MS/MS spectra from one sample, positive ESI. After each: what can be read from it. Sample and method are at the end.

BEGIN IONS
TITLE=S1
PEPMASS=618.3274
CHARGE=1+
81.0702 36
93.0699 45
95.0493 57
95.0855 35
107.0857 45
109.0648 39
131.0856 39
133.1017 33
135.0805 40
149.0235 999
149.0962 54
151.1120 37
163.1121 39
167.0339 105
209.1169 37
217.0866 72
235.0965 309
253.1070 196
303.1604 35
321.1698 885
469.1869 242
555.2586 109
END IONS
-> Tentative formulas, best first: C33H48NO10+ (score 0.78, explains 93%). Under C33H48NO10+: main product ions: 555.2586 C31H39O9+, 321.1698 C18H25O5+, 253.1070 C13H17O5+, 235.0965 C13H15O4+, 217.0866 C13H13O3+, 167.0339 C8H7O4+, 149.0962 C10H13O+, 149.0235 C8H5O3+, 107.0857 C8H11+, 95.0493 C6H7O+, 93.0699 C7H9+. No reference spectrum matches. Eluted at 605 s.

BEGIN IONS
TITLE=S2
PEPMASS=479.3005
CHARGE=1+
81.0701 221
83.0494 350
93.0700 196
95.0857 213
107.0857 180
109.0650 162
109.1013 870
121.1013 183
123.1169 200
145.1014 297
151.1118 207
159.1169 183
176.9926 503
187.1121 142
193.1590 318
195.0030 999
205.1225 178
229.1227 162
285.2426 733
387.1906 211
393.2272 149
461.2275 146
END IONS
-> Composition C27H43O7+; not identified further. (p = 0.97). Eluted at 611 s.
Peak formulas, by exact mass: 81.0701 C6H9+; 83.0494 C5H7O+; 93.0700 C7H9+; 95.0857 C7H11+; 107.0857 C8H11+; 109.0650 C7H9O+; 109.1013 C8H13+; 121.1013 C9H13+; 123.1169 C9H15+; 145.1014 C11H13+; 151.1118 C10H15O+; 159.1169 C12H15+; 187.1121 C13H15O+; 193.1590 C13H21O+; 205.1225 C13H17O2+; 229.1227 C15H17O2+; 285.2426 C17H33O3+; 393.2272 C22H33O6+ (C5H10O lost)

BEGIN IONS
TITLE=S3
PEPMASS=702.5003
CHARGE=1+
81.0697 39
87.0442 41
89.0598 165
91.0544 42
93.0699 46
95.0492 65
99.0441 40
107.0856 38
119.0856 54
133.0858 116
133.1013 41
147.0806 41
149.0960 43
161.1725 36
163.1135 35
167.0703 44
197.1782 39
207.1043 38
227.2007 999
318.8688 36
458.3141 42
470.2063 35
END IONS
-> [M+NH4]+ of C34H68O13; a weak lead is CCCCCCCCCCCC(=O)OCCOCCOCCOCCOCCOCCOCCOCCOCCOCCOCCO or something close to it. (p = 0.50). Eluted at 625 s.
Peak formulas, by exact mass: 87.0442 C4H7O2+; 89.0598 C4H9O2+; 91.0544 C7H7+; 93.0699 C7H9+; 95.0492 C6H7O+; 119.0856 C9H11+; 133.0858 C6H13O3+; 133.1013 C10H13+; 147.0806 C10H11O+; 149.0960 C10H13O+; 167.0703 C9H11O3+; 227.2007 C14H27O2+
Candidates for C34H68O13 [M+NH4]+, with the chance of each: CCCCCCCCCCCC(=O)OCCOCCOCCOCCOCCOCCOCCOCCOCCOCCOCCO 0.33; not listed 0.67

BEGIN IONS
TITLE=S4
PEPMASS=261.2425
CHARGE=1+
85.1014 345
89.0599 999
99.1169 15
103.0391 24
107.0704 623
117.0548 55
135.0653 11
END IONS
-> [M+H]+ of C15H32O3; probably 2-(2-undecoxyethoxy)ethanol, CCCCCCCCCCCOCCOCCO or a near isomer. (p = 0.72). Eluted at 633 s.
Peak formulas, by exact mass: 85.1014 C6H13+; 107.0704 C4H11O3+
Candidates for C15H32O3 [M+H]+, with the chance of each: 2-(2-undecoxyethoxy)ethanol, CCCCCCCCCCCOCCOCCO 0.72; not listed 0.28

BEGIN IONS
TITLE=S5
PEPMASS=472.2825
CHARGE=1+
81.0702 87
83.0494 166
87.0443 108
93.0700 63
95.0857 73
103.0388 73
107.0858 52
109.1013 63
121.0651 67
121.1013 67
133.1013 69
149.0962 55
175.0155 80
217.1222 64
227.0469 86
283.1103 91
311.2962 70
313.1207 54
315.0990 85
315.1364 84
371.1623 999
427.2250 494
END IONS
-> Neutral losses: C2H7N to 427.2250. Low-mass fragments fit 149.0962 C10H13O+, 133.1013 C10H13+, 121.1013 C9H13+, 121.0651 C8H9O+, 109.1013 C8H13+, 107.0858 C8H11+, 103.0388 C4H7O3+, 95.0857 C7H11+, 93.0700 C7H9+, 87.0443 C4H7O2+, 83.0494 C5H7O+, 81.0702 C6H9+. Tentative formulas, best first: C24H43NO6P+ (score 0.47, explains 96%). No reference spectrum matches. Eluted at 634 s.

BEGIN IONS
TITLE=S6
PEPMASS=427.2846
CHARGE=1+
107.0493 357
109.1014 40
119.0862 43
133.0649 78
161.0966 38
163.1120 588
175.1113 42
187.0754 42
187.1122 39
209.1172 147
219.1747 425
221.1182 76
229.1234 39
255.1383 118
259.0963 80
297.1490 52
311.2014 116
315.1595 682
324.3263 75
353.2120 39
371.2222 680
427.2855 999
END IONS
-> Ion C27H39O4+, likely [M+H]+ of C27H38O4; structure open. (p = 0.84). Eluted at 636 s.
Peak formulas, by exact mass: 107.0493 C7H7O+; 109.1014 C8H13+; 119.0862 C9H11+; 133.0649 C9H9O+; 161.0966 C11H13O+; 163.1120 C11H15O+; 175.1113 C12H15O+; 187.0754 C12H11O2+; 187.1122 C13H15O+; 209.1172 C12H17O3+; 219.1747 C15H23O+; 221.1182 C13H17O3+; 229.1234 C15H17O2+; 255.1383 C17H19O2+; 259.0963 C15H15O4+; 297.1490 C19H21O3+; 311.2014 C21H27O2+; 315.1595 C19H23O4+; 353.2120 C23H29O3+ (C4H10O lost); 371.2222 C23H31O4+ (C4H8 lost); 427.2855 C27H39O4+ precursor

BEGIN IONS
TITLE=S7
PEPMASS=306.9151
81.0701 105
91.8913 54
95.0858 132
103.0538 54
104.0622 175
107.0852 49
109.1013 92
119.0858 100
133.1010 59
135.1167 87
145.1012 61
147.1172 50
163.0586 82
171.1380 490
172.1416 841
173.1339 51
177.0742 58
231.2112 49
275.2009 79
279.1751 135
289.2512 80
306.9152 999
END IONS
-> Low-mass fragments fit 95.0858 C7H11+, 81.0701 C6H9+. No confident formula. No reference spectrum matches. Eluted at 645 s.

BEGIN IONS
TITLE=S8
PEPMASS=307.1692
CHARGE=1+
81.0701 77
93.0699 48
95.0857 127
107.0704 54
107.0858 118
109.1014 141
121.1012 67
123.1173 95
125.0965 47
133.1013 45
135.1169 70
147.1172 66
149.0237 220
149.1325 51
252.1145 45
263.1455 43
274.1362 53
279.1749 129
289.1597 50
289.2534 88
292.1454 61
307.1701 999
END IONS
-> Neutral losses: H2O to 289.1597, CO to 279.1749. Low-mass fragments fit 149.1325 C11H17+, 147.1172 C11H15+, 135.1169 C10H15+, 133.1013 C10H13+, 125.0965 C8H13O+, 123.1173 C9H15+, 121.1012 C9H13+, 109.1014 C8H13+, 107.0858 C8H11+, 107.0704 C4H11O3+, 95.0857 C7H11+, 93.0699 C7H9+, 81.0701 C6H9+. No confident formula. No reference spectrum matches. Eluted at 647 s.

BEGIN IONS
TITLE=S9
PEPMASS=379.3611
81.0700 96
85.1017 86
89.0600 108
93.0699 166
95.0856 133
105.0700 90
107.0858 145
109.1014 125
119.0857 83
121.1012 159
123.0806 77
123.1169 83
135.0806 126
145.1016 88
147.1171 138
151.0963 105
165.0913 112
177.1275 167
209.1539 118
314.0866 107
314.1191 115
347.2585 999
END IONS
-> Low-mass fragments fit 165.0913 C10H13O2+, 151.0963 C6H15O4+, 147.1171 C11H15+, 145.1016 C11H13+, 135.0806 C9H11O+, 123.1169 C9H15+, 123.0806 C8H11O+, 121.1012 C9H13+, 119.0857 C9H11+, 109.1014 C8H13+, 107.0858 C8H11+, 105.0700 C8H9+, 95.0856 C7H11+, 93.0699 C7H9+, 89.0600 C4H9O2+, 85.1017 C6H13+, 81.0700 C6H9+. No confident formula. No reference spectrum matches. Eluted at 648 s.

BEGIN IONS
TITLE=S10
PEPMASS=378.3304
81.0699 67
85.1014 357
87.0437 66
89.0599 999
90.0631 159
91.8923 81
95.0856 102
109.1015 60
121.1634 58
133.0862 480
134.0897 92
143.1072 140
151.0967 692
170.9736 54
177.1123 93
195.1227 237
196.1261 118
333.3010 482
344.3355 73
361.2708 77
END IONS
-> Ion C21H45O5+, likely [M+H]+ of C21H44O5; structure open. Class: Organooxygen compounds. The selected precursor is its M+1 isotope peak. (p = 0.82). Eluted at 648 s.

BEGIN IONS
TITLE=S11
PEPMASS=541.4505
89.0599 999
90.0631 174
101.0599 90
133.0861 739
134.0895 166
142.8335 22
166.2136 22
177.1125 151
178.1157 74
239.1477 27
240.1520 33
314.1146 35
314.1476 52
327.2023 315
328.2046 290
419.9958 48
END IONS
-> Low-mass fragments fit 133.0861 C6H13O3+, 101.0599 C5H9O2+, 89.0599 C4H9O2+. Commonly read as 133.0861 (polyethylene glycol unit), 89.0599 (polyethylene glycol unit), though other structures fit. No confident formula. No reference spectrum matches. Eluted at 667 s.

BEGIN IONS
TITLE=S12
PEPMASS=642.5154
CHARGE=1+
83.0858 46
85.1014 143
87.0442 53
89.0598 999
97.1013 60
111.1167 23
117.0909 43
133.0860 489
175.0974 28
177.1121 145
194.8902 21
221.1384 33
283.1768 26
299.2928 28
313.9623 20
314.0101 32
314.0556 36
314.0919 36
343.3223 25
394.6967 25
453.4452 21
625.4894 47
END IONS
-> [M+NH4]+ of C33H68O10; a weak lead is CCCCCCCCCCCCCCCOCCOCCOCCOCCOCCOCCOCCOCCOCCO or something close to it. Class: Organooxygen compounds. (p = 0.50). Eluted at 683 s.
Peak formulas, by exact mass: 83.0858 C6H11+; 85.1014 C6H13+; 87.0442 C4H7O2+; 89.0598 C4H9O2+; 97.1013 C7H13+; 117.0909 C6H13O2+; 133.0860 C6H13O3+; 177.1121 C8H17O4+; 625.4894 C33H69O10+ (NH3 lost)
Candidates for C33H68O10 [M+NH4]+, with the chance of each: CCCCCCCCCCCCCCCOCCOCCOCCOCCOCCOCCOCCOCCOCCO 0.50; not listed 0.50

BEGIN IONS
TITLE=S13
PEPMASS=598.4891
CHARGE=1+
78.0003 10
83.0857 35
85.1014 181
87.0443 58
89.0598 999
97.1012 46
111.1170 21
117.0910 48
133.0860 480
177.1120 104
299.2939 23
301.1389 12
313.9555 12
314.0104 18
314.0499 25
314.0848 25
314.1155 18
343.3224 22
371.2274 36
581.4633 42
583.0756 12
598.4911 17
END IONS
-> [M+NH4]+ of C31H64O9; a weak lead is CCCCCCCCCCCCCCCOCCOCCOCCOCCOCCOCCOCCOCCO or something close to it. (p = 0.68). Eluted at 684 s.
Peak formulas, by exact mass: 85.1014 C6H13+; 87.0443 C4H7O2+; 97.1012 C7H13+; 117.0910 C6H13O2+; 581.4633 C31H65O9+ (NH3 lost); 598.4911 C31H68NO9+ precursor
Candidates for C31H64O9 [M+NH4]+, with the chance of each: CCCCCCCCCCCCCCCOCCOCCOCCOCCOCCOCCOCCOCCO 0.68; not listed 0.32

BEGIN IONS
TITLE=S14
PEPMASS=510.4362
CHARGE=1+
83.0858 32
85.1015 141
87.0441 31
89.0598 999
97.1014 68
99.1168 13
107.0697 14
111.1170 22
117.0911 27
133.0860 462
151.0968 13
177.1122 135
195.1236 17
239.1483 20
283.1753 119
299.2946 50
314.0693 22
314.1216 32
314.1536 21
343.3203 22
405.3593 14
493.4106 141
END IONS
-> [M+NH4]+ of C27H56O7; a weak lead is CCCCCCCCCCCCCCCOCCOCCOCCOCCOCCOCCO or something close to it. Class: Organooxygen compounds. (p = 0.50). Eluted at 685 s.
Peak formulas, by exact mass: 85.1015 C6H13+; 97.1014 C7H13+; 283.1753 C12H27O7+; 493.4106 C27H57O7+ (NH3 lost)
Candidates for C27H56O7 [M+NH4]+, with the chance of each: CCCCCCCCCCCCCCCOCCOCCOCCOCCOCCOCCO 0.50; not listed 0.50

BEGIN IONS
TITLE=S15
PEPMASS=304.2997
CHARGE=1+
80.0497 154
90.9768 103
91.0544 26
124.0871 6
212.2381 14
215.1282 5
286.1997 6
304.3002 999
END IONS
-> [M]+ of C21H38N; probably Benzododecinium, CCCCCCCCCCCC[N+](C)(C)Cc1ccccc1 or a near isomer. (p = 0.84). Eluted at 779 s.
Peak formulas, by exact mass: 80.0497 C5H6N+; 91.0544 C7H7+; 212.2381 C14H30N+ (C7H8 lost); 304.3002 C21H38N+ precursor
Candidates for C21H38N [M]+, with the chance of each: Benzododecinium, CCCCCCCCCCCC[N+](C)(C)Cc1ccccc1 0.84; not listed 0.16

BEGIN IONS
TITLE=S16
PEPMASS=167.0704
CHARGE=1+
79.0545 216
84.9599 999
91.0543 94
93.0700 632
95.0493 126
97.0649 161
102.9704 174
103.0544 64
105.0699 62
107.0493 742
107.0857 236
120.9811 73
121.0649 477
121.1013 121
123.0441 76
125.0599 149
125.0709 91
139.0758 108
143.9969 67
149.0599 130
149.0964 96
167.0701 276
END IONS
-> Composition C9H11O3+; not identified further. (p = 1.00). Eluted at 838 s.
Peak formulas, by exact mass: 79.0545 C6H7+ (C3H4O3 lost); 91.0543 C7H7+ (C2H4O3 lost); 93.0700 C7H9+ (C2H2O3 lost); 95.0493 C6H7O+ (C3H4O2 lost); 97.0649 C6H9O+ (C3H2O2 lost); 103.0544 C8H7+ (CH2O2 + H2O lost); 105.0699 C8H9+ (CH2O3 lost); 107.0493 C7H7O+ (C2H4O2 lost); 121.0649 C8H9O+ (CH2O2 lost); 123.0441 C7H7O2+ (C2H4O lost); 125.0599 C7H9O2+ (C2H2O lost); 139.0758 C8H11O2+ (CO lost); 149.0599 C9H9O2+ (H2O lost); 167.0701 C9H11O3+ precursor

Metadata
Source given for the study: Ocean Environmental Samples
MS platform: Q Exactive
This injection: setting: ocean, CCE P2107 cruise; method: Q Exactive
Title: 220420 CCEP2107JA EnvMetabOrbi
